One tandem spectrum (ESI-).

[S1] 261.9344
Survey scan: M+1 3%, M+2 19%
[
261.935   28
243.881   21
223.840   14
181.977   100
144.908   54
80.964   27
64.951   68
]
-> Likely inorganic or metal-containing ion. Confidence 0.80. Retention time: 0.9 min. Energy setting: 30.

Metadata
Source: Arabidopsis thaliana
Instrument: Thermo Q Exactive HF hybrid Orbitrap
Material: plant tissue
Method: HILIC amide, negative mode
Data set: Arabidopsis Nit1 knockout metabolomics
